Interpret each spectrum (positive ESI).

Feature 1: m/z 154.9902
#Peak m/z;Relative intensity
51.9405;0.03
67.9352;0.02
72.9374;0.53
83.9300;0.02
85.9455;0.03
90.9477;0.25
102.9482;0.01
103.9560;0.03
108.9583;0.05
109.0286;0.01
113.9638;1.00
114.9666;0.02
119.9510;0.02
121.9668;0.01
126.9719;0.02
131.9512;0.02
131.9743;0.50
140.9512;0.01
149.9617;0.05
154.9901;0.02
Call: Likely inorganic or metal-containing ion. Confidence 0.80. Retention time: 8.7 min.

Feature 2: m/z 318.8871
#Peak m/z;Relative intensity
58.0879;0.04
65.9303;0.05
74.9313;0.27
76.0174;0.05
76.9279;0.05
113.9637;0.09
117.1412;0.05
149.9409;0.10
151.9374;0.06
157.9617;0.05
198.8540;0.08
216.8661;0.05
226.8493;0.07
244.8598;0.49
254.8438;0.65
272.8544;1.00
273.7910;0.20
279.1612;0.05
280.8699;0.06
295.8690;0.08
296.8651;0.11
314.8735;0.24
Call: Likely inorganic or metal-containing ion. Confidence 0.80. Retention time: 8.7 min.

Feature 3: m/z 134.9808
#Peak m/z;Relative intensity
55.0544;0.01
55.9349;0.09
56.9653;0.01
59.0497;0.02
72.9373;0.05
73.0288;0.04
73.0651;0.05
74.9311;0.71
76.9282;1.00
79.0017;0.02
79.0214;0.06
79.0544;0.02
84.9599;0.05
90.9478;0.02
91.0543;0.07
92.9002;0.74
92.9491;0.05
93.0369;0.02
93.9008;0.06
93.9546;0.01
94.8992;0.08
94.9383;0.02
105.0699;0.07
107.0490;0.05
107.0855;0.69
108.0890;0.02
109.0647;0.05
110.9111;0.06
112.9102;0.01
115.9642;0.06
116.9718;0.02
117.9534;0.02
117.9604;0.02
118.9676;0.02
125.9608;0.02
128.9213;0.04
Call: Likely inorganic or metal-containing ion. Confidence 0.80. Retention time: 8.7 min.

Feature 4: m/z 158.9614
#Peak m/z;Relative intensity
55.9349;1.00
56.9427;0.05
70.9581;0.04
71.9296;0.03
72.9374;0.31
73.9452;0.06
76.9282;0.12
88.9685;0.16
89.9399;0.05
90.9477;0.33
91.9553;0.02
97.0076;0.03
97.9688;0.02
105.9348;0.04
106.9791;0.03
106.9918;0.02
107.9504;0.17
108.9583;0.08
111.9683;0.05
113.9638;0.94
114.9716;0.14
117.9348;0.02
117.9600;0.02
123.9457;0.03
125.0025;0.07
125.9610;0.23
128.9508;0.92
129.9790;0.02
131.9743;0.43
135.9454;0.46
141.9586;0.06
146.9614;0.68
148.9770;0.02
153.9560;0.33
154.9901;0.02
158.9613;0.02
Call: Likely inorganic or metal-containing ion. Confidence 0.80. Retention time: 8.7 min.

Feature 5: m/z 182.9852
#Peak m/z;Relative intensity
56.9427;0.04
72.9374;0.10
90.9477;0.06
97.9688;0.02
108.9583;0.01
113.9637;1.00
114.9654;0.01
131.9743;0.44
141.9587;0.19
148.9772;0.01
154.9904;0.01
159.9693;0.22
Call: Likely inorganic or metal-containing ion. Confidence 0.80. Retention time: 8.7 min.

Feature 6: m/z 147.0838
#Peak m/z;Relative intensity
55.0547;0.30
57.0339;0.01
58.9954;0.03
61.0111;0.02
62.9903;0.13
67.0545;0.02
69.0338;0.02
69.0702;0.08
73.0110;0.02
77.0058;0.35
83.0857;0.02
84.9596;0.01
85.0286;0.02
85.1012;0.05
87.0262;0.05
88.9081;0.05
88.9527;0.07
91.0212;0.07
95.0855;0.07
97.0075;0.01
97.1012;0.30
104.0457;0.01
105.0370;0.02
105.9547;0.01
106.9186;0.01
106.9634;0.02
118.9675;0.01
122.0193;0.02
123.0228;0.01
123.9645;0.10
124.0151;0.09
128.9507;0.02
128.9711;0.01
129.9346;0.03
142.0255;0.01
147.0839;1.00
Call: Neutral losses: C4H8 to 91.0212. Peaks explained: 97.1012 C7H13+, 77.0058 C2H5OS+, 62.9903 CH3OS+, 55.0547 C4H7+. Ion C7H15OS+, likely [M+H]+ of C7H14OS; structure open. Confidence 0.84. Retention time: 8.7 min.

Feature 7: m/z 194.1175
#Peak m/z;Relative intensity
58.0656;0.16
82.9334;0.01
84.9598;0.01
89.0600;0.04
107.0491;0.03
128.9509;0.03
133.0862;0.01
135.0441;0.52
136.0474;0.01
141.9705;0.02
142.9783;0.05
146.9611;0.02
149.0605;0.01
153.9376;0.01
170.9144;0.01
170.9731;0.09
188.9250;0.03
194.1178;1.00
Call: Neutral losses: C3H9N to 135.0441. The ion is C11H16NO2+. This scan alone may not settle the call. Confidence 0.97. Retention time: 8.7 min.
Structure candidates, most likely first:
- 4-[2-(methylamino)propyl]benzoic acid, CNC(C)Cc1ccc(C(=O)O)cc1 as [M+H]+, p=0.05
- 3,4-Methylenedioxy-N-methylamphetamine (MDMA), CNC(C)Cc1ccc2c(c1)OCO2 as [M+H]+, p=0.05
- (4-carboxyphenyl)methyl-trimethylazanium, C[N+](C)(C)Cc1ccc(C(=O)O)cc1 as [M]+, p=0.05
- none of these, p=0.85

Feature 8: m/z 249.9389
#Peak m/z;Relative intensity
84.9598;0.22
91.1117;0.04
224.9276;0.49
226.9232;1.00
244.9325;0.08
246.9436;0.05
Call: Likely inorganic or metal-containing ion. Confidence 0.80. Retention time: 8.7 min.

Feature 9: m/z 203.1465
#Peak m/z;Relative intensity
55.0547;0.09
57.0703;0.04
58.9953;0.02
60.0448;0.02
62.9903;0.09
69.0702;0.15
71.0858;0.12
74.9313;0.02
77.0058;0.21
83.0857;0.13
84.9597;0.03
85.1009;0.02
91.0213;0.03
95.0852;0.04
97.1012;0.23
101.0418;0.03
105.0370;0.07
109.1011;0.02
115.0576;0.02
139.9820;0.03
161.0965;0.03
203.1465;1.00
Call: Main product ions: 97.1012 C7H13+, 83.0857 C6H11+, 77.0058 C2H5OS+, 71.0858 C5H11+, 69.0702 C5H9+, 55.0547 C4H7+. Ion C11H23OS+, likely [M+H]+ of C11H22OS; structure open. Confidence 0.74. Retention time: 8.7 min.

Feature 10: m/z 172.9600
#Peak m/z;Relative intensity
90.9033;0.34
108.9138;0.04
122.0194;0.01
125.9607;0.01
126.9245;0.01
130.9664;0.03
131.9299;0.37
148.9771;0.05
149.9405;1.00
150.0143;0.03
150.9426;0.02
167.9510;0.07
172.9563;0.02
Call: Likely inorganic or metal-containing ion. Confidence 0.80. Retention time: 8.7 min.

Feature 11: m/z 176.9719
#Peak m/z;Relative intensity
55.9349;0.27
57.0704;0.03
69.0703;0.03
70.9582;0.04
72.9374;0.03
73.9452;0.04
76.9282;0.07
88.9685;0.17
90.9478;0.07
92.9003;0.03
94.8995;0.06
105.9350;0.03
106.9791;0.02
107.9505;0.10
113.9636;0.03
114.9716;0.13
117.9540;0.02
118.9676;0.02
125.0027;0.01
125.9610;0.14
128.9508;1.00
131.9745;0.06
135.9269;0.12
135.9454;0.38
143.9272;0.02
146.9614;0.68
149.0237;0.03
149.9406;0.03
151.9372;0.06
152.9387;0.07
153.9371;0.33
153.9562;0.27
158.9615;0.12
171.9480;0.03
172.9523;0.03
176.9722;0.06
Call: Likely inorganic or metal-containing ion. Confidence 0.80. Retention time: 8.7 min.

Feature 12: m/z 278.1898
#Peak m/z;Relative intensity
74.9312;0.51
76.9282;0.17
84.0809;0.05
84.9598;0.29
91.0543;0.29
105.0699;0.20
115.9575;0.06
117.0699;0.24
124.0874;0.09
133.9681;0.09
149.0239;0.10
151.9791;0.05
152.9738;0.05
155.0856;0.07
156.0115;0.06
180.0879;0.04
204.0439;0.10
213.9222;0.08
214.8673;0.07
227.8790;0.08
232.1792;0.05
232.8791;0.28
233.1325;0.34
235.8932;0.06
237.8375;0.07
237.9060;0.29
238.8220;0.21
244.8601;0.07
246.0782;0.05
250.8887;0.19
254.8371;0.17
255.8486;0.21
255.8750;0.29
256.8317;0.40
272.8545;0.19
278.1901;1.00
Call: Neutral losses: C2H7N to 233.1325. Ion formula probably C20H24N+. This scan alone may not settle the call. Some main peaks are unassigned, so the spectrum may be mixed. Retention time: 8.7 min.

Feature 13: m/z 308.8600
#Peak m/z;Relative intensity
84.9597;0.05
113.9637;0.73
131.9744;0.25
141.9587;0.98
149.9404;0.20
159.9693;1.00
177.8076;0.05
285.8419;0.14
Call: Likely inorganic or metal-containing ion. Confidence 0.80. Retention time: 8.7 min.

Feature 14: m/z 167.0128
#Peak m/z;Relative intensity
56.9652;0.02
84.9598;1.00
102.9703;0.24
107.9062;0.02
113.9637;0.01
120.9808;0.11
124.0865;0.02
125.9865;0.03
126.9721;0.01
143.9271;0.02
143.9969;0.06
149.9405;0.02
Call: Likely inorganic or metal-containing ion. Confidence 0.80. Retention time: 8.7 min.

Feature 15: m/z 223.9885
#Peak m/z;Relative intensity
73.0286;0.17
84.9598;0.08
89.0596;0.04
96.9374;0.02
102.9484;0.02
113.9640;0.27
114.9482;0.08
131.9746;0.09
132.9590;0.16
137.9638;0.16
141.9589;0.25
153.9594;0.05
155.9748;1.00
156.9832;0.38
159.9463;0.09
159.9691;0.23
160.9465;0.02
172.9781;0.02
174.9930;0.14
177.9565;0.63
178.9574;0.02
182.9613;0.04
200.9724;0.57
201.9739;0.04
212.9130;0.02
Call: Likely inorganic or metal-containing ion. Confidence 0.80. Retention time: 8.8 min.

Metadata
Acquired on: Q Exactive
Preparation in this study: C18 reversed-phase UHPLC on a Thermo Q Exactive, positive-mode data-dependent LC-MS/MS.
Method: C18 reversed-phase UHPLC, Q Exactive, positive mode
Material: standard mix
Run type: standard
Title: EMP 500 Metabolomics
